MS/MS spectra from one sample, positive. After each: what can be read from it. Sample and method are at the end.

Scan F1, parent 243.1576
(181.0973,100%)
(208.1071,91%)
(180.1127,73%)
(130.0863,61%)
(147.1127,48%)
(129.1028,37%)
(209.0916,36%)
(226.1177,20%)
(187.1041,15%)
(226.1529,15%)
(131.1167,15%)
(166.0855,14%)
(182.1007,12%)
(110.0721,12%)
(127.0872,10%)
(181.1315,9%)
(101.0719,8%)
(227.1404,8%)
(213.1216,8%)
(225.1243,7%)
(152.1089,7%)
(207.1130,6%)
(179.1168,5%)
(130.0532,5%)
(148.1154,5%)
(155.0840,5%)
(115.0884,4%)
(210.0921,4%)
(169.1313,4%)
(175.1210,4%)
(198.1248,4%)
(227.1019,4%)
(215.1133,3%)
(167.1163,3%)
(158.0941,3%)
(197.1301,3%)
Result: No annotation. RT = 1.1 min

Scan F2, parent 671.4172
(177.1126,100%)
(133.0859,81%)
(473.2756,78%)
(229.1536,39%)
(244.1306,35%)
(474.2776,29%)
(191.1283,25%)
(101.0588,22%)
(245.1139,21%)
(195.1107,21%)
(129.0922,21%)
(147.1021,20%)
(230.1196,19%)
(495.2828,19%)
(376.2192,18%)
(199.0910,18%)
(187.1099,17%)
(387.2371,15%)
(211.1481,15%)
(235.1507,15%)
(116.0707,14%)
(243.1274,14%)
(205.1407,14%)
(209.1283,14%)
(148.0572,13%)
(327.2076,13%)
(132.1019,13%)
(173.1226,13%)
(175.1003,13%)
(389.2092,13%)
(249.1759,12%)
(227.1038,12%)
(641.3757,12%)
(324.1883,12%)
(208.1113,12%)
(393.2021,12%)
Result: Fragments with one fitting formula: 147.1021 C7H15O3+, 116.0707 C5H10NO2+. RT = 6.6 min

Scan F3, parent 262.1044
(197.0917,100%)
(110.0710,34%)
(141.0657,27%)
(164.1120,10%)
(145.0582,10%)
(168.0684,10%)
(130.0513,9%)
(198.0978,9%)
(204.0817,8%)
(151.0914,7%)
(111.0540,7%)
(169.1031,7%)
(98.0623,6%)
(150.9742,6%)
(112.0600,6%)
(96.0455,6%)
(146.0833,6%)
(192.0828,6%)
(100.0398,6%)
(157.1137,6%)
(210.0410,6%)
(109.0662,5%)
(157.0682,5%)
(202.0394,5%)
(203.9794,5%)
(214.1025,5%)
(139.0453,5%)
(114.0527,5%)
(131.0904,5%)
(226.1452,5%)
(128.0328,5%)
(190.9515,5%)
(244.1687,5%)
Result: Fragments with one fitting formula: 141.0657 C6H9N2O2+, 110.0710 C5H8N3+, 100.0398 C4H6NO2+. Often a marker: 110.0710 (histidine immonium); isomers are possible. RT = 1.5 min

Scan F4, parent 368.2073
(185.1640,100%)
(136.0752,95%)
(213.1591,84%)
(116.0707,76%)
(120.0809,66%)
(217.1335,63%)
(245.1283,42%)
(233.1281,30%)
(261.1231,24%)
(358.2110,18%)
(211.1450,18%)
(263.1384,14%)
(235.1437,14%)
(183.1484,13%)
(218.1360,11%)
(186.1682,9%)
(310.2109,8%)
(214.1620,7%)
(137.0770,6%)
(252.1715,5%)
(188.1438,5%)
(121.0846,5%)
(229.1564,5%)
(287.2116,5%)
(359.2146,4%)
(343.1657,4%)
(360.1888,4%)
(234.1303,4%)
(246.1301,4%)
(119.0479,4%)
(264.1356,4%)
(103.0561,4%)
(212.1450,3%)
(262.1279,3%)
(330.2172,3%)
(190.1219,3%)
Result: Fragments with one fitting formula: 120.0809 C8H10N+, 116.0707 C5H10NO2+. Often a marker: 120.0809 (phenylalanine immonium); isomers are possible. RT = 5.0 min

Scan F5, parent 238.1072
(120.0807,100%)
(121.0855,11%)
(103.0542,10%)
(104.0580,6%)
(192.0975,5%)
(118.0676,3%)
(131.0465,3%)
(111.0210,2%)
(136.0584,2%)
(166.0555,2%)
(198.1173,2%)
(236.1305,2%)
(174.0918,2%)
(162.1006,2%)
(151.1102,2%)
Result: [M+H]+ of C12H15NO4; best candidate, uncertain: N-lactoyl-phenylalanine, CC(O)C(=O)NC(Cc1ccccc1)C(=O)O. The call may need more than this one scan. RT = 6.2 min.
Ranked candidates for C12H15NO4 [M+H]+: N-lactoyl-phenylalanine, CC(O)C(=O)NC(Cc1ccccc1)C(=O)O 0.53 | other 0.47

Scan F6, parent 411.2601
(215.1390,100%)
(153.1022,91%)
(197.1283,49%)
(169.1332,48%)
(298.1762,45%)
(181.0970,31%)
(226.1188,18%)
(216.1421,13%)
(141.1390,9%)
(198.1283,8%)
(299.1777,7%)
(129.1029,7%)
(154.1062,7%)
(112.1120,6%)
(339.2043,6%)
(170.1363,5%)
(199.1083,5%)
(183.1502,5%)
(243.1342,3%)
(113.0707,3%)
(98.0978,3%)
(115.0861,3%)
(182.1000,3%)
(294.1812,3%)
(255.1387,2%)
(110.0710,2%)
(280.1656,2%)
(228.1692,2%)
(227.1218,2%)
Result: C20H35N4O5+; most likely C20H34N4O5 as [M+H]+. No structure assigned. RT = 4.4 min

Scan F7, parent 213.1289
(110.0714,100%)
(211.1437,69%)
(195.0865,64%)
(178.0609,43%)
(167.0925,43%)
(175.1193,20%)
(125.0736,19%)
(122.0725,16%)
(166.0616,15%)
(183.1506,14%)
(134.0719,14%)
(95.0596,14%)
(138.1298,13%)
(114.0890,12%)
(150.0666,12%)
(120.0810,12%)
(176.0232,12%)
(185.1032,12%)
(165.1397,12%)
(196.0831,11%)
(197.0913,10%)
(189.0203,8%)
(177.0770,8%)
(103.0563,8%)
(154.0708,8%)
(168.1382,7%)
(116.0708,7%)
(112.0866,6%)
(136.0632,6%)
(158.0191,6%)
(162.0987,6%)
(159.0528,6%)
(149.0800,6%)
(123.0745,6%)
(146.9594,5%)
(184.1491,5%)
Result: Fragments with one fitting formula: 165.1397 C10H17N2+. RT = 2.7 min

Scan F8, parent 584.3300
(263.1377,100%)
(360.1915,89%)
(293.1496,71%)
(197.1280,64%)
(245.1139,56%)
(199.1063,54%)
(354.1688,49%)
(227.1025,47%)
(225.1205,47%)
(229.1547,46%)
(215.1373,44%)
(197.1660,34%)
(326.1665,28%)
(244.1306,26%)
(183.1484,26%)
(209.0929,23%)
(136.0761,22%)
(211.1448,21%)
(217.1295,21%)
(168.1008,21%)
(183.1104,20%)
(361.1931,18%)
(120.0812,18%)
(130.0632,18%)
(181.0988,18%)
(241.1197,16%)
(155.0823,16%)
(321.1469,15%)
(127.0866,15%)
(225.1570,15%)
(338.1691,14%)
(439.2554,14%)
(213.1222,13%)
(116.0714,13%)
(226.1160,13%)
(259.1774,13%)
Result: Fragments with one fitting formula: 136.0761 C8H10NO+, 120.0812 C8H10N+, 116.0714 C5H10NO2+. Often a marker: 136.0761 (tyrosine immonium), 120.0812 (phenylalanine immonium); isomers are possible. RT = 6.0 min

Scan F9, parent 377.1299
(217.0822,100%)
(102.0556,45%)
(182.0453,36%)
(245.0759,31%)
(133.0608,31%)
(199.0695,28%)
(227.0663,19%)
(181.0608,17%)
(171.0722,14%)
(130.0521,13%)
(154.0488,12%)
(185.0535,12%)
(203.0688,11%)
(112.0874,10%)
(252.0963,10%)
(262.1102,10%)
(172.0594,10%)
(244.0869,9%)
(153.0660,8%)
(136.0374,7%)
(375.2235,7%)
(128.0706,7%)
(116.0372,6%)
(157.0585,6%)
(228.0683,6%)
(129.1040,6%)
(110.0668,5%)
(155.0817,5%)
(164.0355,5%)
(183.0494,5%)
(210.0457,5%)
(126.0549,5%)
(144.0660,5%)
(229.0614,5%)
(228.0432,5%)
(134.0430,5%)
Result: Tentatively Asp-Glu-Asn, NC(=O)CC(NC(=O)C(CCC(=O)O)NC(=O)C(N)CC(=O)O)C(=O)O or a related isomer (C13H20N4O9, [M+H]+). RT = 1.7 min.
Ranked candidates for C13H20N4O9 [M+H]+: Asp-Glu-Asn, NC(=O)CC(NC(=O)C(CCC(=O)O)NC(=O)C(N)CC(=O)O)C(=O)O 0.62 | other 0.38

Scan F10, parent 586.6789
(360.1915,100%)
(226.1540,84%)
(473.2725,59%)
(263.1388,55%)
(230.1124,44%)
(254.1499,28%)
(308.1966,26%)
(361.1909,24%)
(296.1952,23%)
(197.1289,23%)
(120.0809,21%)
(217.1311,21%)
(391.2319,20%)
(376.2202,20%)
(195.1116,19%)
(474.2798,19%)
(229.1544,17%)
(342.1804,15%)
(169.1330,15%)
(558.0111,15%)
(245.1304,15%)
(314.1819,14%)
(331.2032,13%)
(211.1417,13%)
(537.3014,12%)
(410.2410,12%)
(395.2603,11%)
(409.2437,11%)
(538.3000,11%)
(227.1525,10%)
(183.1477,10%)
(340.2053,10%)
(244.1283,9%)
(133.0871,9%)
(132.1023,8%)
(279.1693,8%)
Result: Fragments with one fitting formula: 132.1023 C6H14NO2+, 120.0809 C8H10N+. Often a marker: 120.0809 (phenylalanine immonium); isomers are possible. RT = 6.3 min

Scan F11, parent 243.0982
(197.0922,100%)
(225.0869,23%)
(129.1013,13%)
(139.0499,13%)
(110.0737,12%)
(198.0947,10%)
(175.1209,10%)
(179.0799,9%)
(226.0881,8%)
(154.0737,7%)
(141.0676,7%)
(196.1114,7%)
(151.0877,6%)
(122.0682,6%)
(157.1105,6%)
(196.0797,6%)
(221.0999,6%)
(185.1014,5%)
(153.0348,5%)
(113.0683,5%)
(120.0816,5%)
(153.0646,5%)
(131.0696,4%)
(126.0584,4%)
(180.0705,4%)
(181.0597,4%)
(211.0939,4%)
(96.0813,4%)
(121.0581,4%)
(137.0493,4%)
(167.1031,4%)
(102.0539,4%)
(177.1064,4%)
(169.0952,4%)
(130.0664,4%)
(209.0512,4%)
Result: Peaks explained: 225.0869 C10H13N2O4+, 197.0922 C9H13N2O3+, 151.0877 C8H11N2O+, 139.0499 C6H7N2O2+, 129.1013 C6H13N2O+, 120.0816 C8H10N+. C10H15N2O5+; most likely C10H14N2O5 as [M+H]+. No structure assigned. RT = 1.9 min

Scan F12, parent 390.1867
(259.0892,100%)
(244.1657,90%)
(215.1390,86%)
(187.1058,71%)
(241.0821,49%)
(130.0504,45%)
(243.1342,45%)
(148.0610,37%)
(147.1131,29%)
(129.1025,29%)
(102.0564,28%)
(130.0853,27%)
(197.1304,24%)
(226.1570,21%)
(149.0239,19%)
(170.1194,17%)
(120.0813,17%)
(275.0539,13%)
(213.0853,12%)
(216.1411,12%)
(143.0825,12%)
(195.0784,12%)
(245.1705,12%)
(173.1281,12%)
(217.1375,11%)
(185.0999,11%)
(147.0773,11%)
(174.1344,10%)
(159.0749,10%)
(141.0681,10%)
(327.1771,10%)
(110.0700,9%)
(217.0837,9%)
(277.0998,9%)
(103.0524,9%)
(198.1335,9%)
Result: Fragments: 244.1657 C11H22N3O3+, 241.0821 C10H13N2O5+, 215.1390 C10H19N2O3+, 130.0504 C5H8NO3+. C16H28N3O8+; most likely C16H27N3O8 as [M+H]+. No structure assigned. Likely class: Polypeptides. RT = 2.2 min.
Ranked candidates for C16H27N3O8 [M+H]+: Leu-Glu-Glu, CC(C)CC(N)C(=O)NC(CCC(=O)O)C(=O)NC(CCC(=O)O)C(=O)O 0.14 | Ile-Glu-Glu, CCC(C)C(N)C(=O)NC(CCC(=O)O)C(=O)NC(CCC(=O)O)C(=O)O 0.10 | other 0.76

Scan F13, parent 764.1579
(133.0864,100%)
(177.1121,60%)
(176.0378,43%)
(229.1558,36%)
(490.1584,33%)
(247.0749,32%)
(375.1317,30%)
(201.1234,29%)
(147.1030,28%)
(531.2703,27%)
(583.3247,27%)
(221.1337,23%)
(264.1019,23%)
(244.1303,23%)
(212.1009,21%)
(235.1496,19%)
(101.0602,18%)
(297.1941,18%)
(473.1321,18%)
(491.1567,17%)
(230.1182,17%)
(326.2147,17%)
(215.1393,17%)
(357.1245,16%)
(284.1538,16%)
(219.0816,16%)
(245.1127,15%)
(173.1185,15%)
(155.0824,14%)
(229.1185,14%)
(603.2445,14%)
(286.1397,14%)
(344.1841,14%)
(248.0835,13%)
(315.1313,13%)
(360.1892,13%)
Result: Fragments with one fitting formula: 133.0864 C6H13O3+, 101.0602 C5H9O2+. Often a marker: 133.0864 (polyethylene glycol unit); isomers are possible. RT = 6.7 min

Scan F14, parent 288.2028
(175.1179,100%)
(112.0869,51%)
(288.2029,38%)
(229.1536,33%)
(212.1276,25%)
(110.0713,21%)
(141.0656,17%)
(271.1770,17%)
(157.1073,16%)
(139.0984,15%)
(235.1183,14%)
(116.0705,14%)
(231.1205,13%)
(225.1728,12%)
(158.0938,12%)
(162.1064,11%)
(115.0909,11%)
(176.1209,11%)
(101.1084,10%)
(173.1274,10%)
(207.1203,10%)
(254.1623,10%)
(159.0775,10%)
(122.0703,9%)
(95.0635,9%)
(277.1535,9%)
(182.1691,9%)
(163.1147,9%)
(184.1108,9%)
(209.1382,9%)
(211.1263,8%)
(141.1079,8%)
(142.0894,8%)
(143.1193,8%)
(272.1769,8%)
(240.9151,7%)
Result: Formula candidates: C12H26N5O3+ 0.67. If right, neutral C12H25N5O3, [M+H]+. If C12H26N5O3+: main product ions: 175.1179 C6H15N4O2+, 112.0869 C5H10N3+. Precursor loses NH3 to 271.1770. RT = 1.6 min

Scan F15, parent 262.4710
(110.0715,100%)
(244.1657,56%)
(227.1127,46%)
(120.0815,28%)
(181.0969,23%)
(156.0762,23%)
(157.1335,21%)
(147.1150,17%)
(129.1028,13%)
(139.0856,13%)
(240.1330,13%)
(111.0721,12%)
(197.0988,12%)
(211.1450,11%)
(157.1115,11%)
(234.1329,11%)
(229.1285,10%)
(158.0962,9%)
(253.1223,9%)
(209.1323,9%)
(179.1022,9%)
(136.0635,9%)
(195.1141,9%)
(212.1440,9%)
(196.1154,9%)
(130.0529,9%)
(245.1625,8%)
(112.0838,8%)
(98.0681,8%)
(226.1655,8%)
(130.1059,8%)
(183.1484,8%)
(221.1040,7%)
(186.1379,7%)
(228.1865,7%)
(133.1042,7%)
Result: No confident match or formula. RT = 3.0 min

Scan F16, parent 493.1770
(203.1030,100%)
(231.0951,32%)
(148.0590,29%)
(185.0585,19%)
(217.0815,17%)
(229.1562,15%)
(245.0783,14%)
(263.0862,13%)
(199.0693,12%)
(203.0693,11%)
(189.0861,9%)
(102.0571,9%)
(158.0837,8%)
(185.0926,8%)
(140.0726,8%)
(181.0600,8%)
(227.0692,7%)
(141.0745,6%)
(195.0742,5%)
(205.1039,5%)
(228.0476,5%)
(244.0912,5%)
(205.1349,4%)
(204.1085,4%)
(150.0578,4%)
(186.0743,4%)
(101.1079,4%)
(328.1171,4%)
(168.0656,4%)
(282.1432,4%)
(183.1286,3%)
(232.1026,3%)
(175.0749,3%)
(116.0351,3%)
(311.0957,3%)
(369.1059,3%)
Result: C18H29N4O12+; most likely C18H28N4O12 as [M+H]+. No structure assigned. RT = 1.4 min.
Ranked candidates for C18H28N4O12 [M+H]+: CC(O)C(N)C(=O)NC(CCC(=O)O)C(=O)NC(CC(=O)O)C(=O)NC(CCC(=O)O)C(=O)O (in silico) 0.12 | other 0.88

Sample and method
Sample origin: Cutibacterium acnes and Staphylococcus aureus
Acquired on: maXis
Extract: methanol-water (4:1)
Setting: anaerobic
Treatment: coculture
Strain: KPA171202 and JE2
Method: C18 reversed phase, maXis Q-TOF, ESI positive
Material: culture XAD16 extract
Medium: BHI with XAD16
Study: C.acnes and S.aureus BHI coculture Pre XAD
